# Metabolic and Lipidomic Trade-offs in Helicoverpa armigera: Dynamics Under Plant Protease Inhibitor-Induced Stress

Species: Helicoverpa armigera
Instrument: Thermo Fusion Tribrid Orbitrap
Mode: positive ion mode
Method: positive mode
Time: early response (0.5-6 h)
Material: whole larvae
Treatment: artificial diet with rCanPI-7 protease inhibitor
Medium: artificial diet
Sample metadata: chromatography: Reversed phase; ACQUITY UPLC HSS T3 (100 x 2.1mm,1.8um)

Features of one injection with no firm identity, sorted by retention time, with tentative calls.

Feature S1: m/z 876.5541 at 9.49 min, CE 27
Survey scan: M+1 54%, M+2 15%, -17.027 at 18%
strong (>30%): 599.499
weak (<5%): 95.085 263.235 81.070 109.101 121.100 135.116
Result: A weak lead: PI 36:4, C45H79O13P, [M+NH4]+.
Annotated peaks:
- 599.499: C39H67O4+

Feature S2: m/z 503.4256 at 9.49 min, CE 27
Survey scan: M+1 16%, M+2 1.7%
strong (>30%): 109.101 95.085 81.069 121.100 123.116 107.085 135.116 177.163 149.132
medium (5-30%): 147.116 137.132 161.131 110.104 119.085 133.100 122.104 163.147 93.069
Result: Ion C32H56NO3+, likely [M+NH4]+ of C32H52O3; structure open. The selected precursor is its M+1 isotope peak.

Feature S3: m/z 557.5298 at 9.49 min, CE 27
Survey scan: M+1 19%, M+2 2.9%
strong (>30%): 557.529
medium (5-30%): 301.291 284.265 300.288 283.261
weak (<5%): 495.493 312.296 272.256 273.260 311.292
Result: Tentative composition C34H70NO4+. The selected precursor is its M+1 isotope peak.

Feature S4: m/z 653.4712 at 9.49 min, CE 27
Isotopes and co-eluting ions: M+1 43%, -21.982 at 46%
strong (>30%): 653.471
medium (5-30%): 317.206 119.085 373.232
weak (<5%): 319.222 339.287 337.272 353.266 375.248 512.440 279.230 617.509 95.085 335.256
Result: Tentative composition C39H66NaO6+.
Annotated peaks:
- 119.085: C9H11+
- 317.206: C18H30NaO3+
- 319.222: C18H32NaO3+
- 653.471: C39H66NaO6+ precursor

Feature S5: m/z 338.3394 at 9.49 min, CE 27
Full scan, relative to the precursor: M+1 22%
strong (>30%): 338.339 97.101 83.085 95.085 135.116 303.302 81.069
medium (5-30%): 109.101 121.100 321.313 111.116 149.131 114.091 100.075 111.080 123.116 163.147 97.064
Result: Ion C22H44NO+, likely [M+H]+ of C22H43NO; structure open.
Annotated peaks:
- 81.069: C6H9+
- 83.085: C6H11+
- 95.085: C7H11+
- 97.064: C6H9O+
- 97.101: C7H13+
- 100.075: C5H10NO+
- 109.101: C8H13+
- 111.080: C7H11O+
- 111.116: C8H15+
- 114.091: C6H12NO+
- 121.100: C9H13+
- 123.116: C9H15+
- 135.116: C10H15+
- 149.131: C11H17+
- 163.147: C12H19+
- 303.302: C22H39+
- 321.313: C22H41O+
- 338.339: C22H44NO+ precursor

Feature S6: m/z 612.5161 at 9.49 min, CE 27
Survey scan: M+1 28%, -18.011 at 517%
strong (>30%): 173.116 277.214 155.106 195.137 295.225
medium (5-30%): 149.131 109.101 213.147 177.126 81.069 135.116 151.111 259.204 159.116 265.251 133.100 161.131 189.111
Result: Ion C36H70NO6+, likely [M+NH4]+ of C36H66O6; structure open. Class: Fatty Acyls.
Annotated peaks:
- 81.069: C6H9+
- 109.101: C8H13+
- 133.100: C10H13+
- 135.116: C10H15+
- 149.131: C11H17+
- 151.111: C10H15O+
- 155.106: C9H15O2+
- 159.116: C12H15+
- 161.131: C12H17+
- 173.116: C9H17O3+
- 177.126: C12H17O+
- 189.111: C9H17O4+
- 195.137: C12H19O2+
- 213.147: C12H21O3+
- 259.204: C18H27O+
- 265.251: C18H33O+
- 277.214: C18H29O2+
- 295.225: C18H31O3+

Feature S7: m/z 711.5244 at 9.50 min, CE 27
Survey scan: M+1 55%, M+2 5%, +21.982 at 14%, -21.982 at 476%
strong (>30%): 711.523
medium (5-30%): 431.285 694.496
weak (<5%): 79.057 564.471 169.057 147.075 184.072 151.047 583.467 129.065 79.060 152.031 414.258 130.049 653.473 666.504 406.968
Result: Precursor loses NH3 to 694.496. Fragments with one fitting formula: 130.049 C5H8NO3+. No confident formula. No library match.

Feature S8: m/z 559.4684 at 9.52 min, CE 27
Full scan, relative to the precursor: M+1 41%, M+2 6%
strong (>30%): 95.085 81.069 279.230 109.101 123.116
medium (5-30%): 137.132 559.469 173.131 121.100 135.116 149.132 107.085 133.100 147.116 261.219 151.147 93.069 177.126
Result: Tentative composition C36H63O4+.
Annotated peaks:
- 81.069: C6H9+
- 93.069: C7H9+
- 95.085: C7H11+
- 107.085: C8H11+
- 109.101: C8H13+
- 121.100: C9H13+
- 123.116: C9H15+
- 133.100: C10H13+
- 135.116: C10H15+
- 137.132: C10H17+
- 147.116: C11H15+
- 149.132: C11H17+
- 151.147: C11H19+
- 173.131: C13H17+
- 177.126: C12H17O+
- 261.219: C18H29O+
- 279.230: C18H31O2+
- 559.469: C36H63O4+ precursor

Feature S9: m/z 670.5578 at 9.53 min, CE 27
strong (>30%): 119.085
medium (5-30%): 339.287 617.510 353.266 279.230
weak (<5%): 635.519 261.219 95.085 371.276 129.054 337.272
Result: Tentative composition C39H74NO7+. The selected precursor is its M+2 isotope peak. The spectrum may be mixed.

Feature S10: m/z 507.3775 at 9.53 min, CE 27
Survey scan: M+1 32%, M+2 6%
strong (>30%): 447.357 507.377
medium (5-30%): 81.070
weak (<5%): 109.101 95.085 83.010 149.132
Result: Ion C32H52NaO3+, likely [M+Na]+ of C32H52O3; structure open. Class: Prenol lipids.
Annotated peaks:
- 81.070: C6H9+
- 109.101: C8H13+
- 447.357: C30H48NaO+
- 507.377: C32H52NaO3+ precursor

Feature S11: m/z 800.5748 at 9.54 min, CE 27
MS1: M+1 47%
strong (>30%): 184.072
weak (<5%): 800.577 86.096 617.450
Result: Tentative composition C44H83NO9P+.
Annotated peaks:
- 184.072: C5H15NO4P+
- 800.577: C44H83NO9P+ precursor

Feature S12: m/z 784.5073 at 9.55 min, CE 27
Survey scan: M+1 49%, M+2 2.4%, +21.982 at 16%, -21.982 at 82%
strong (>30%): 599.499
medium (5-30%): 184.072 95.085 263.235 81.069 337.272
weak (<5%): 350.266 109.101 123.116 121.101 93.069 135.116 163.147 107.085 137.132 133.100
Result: A weak lead: PS 36:4, C42H74NO10P, [M+H]+.
Annotated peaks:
- 81.069: C6H9+
- 95.085: C7H11+
- 109.101: C8H13+
- 184.072: C5H15NO4P+
- 263.235: C18H31O+
- 337.272: C21H37O3+
- 350.266: C21H36NO3+
- 599.499: C39H67O4+

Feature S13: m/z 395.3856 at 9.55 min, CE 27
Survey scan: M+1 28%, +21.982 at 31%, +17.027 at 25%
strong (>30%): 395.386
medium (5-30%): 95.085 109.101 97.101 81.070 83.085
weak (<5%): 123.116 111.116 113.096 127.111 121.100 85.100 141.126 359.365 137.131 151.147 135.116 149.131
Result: A weak lead: FA 26:1, C26H50O2, [M+H]+.
Annotated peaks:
- 81.070: C6H9+
- 83.085: C6H11+
- 85.100: C6H13+
- 95.085: C7H11+
- 97.101: C7H13+
- 109.101: C8H13+
- 111.116: C8H15+
- 113.096: C7H13O+
- 121.100: C9H13+
- 123.116: C9H15+
- 127.111: C8H15O+
- 135.116: C10H15+
- 137.131: C10H17+
- 141.126: C9H17O+
- 149.131: C11H17+
- 151.147: C11H19+
- 359.365: C26H47+
- 395.386: C26H51O2+ precursor

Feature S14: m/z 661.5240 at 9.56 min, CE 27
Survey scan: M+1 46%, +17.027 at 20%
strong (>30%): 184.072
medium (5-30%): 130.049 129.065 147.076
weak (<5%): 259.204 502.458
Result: Ion C36H74N2O6P+, likely [M+H]+ of C36H73N2O6P; structure open. This scan alone may not settle the call.
Annotated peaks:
- 129.065: C5H9N2O2+
- 130.049: C5H8NO3+
- 147.076: C5H11N2O3+
- 184.072: C5H15NO4P+

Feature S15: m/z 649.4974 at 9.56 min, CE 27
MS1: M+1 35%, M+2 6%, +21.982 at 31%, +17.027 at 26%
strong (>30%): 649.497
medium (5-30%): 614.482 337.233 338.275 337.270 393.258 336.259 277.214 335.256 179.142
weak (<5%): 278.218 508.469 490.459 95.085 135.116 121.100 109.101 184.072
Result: Tentative composition C37H70NaO7+.
Annotated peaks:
- 95.085: C7H11+
- 109.101: C8H13+
- 121.100: C9H13+
- 135.116: C10H15+
- 179.142: C12H19O+
- 393.258: C21H38NaO5+
- 649.497: C37H70NaO7+ precursor

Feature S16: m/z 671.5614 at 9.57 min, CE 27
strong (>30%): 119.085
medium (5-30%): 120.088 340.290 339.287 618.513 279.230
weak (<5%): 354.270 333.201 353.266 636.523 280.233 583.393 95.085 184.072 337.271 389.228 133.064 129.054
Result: Tentative composition C39H76NO7+. The spectrum may be mixed.

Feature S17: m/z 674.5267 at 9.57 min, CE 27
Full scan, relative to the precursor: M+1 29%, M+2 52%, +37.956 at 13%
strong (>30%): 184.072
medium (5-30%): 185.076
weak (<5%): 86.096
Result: Probably SM 32:2;O2, C37H73N2O6P, as [M+H]+. The selected precursor is its M+1 isotope peak.

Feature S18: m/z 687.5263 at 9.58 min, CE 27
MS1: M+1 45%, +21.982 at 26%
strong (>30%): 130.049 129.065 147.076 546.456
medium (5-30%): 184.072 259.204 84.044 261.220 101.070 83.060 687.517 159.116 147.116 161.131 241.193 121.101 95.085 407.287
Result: Tentatively CCCCCC=CCC=CCCCCCCCC(=O)OC(C)CCCC=CCC=CCCCCCCCC(=O)NC(CCC(N)=O)C(=O)O or a related isomer (C41H70N2O6, [M+H]+). Class: Carboxylic acids and derivatives.
Annotated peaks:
- 83.060: C4H7N2+
- 84.044: C4H6NO+
- 95.085: C7H11+
- 101.070: C4H9N2O+
- 121.101: C9H13+
- 129.065: C5H9N2O2+
- 130.049: C5H8NO3+
- 147.076: C5H11N2O3+
- 147.116: C11H15+
- 159.116: C12H15+
- 161.131: C12H17+
- 241.193: C18H25+
- 259.204: C18H27O+
- 261.220: C18H29O+
- 407.287: C23H39N2O4+
Ranked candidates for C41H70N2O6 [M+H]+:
- CCCCCC=CCC=CCCCCCCCC(=O)OC(C)CCCC=CCC=CCCCCCCCC(=O)NC(CCC(N)=O)C(=O)O (28%)
- CCCCCC=CCC=CCCCCCCCC(=O)OC(C=CCC=CCCCCC)CCCCCCC(=O)NC(CCC(N)=O)C(=O)O (in silico) (4%)
- none of these (68%)

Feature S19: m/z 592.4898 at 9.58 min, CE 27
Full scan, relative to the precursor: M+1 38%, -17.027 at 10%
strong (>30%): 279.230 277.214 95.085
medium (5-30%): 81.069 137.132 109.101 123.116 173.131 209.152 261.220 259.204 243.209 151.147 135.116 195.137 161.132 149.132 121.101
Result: Ion C36H66NO5+, likely [M+NH4]+ of C36H62O5; structure open.
Annotated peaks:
- 81.069: C6H9+
- 95.085: C7H11+
- 109.101: C8H13+
- 121.101: C9H13+
- 123.116: C9H15+
- 135.116: C10H15+
- 137.132: C10H17+
- 149.132: C11H17+
- 151.147: C11H19+
- 161.132: C12H17+
- 173.131: C13H17+
- 195.137: C12H19O2+
- 209.152: C13H21O2+
- 243.209: C18H27+
- 259.204: C18H27O+
- 261.220: C18H29O+
- 277.214: C18H29O2+
- 279.230: C18H31O2+

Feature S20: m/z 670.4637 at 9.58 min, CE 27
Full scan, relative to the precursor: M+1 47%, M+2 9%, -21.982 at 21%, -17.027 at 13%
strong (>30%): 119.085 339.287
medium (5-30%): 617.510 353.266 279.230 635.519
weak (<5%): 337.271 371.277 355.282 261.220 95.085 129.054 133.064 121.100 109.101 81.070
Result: Tentative composition C40H64NO7+. This scan alone may not settle the call.
Annotated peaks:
- 119.085: C9H11+
- 279.230: C18H31O2+
- 339.287: C21H39O3+
- 353.266: C21H37O4+

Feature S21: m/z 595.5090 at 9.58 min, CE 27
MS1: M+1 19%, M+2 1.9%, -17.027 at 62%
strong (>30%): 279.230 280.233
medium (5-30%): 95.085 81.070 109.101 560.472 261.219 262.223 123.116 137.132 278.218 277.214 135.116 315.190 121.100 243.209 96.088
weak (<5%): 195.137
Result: Tentative composition C36H68NO5+. The selected precursor is its M+1 isotope peak.

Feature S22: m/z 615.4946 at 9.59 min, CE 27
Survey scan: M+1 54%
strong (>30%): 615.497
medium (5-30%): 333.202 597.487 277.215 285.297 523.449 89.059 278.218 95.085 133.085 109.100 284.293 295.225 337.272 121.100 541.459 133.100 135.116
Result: Tentative composition C39H67O5+.
Annotated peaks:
- 95.085: C7H11+
- 109.100: C8H13+
- 121.100: C9H13+
- 133.100: C10H13+
- 135.116: C10H15+
- 277.215: C18H29O2+
- 295.225: C18H31O3+
- 333.202: C20H29O4+
- 337.272: C21H37O3+
- 523.449: C36H59O2+
- 541.459: C36H61O3+
- 597.487: C39H65O4+
- 615.497: C39H67O5+ precursor

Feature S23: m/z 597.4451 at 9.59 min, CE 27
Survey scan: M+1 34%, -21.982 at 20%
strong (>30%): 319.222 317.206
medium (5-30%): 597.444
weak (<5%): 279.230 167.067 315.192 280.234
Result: Ion C36H62NaO5+, likely [M+Na]+ of C36H62O5; structure open. This ion alone may not settle the call.
Annotated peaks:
- 317.206: C18H30NaO3+
- 319.222: C18H32NaO3+
- 597.444: C36H62NaO5+ precursor

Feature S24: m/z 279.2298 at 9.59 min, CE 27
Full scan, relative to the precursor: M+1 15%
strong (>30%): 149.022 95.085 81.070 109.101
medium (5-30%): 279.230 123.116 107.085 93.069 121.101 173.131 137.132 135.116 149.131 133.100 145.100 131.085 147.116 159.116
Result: Ion formula C18H31O2+; adduct and structure open. Class: Fatty Acyls.
Annotated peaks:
- 81.070: C6H9+
- 93.069: C7H9+
- 95.085: C7H11+
- 107.085: C8H11+
- 109.101: C8H13+
- 121.101: C9H13+
- 123.116: C9H15+
- 131.085: C10H11+
- 133.100: C10H13+
- 135.116: C10H15+
- 137.132: C10H17+
- 145.100: C11H13+
- 147.116: C11H15+
- 149.131: C11H17+
- 279.230: C18H31O2+ precursor

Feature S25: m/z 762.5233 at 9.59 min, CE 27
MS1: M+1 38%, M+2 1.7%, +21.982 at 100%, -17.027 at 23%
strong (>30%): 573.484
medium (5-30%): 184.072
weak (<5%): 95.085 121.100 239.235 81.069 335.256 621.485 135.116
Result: Ion C40H77NO10P+, likely [M+NH4]+ of C40H73O10P; structure open. Class: Glycerophospholipids. This scan alone may not settle the call.
Annotated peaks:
- 95.085: C7H11+
- 184.072: C5H15NO4P+
- 573.484: C37H65O4+
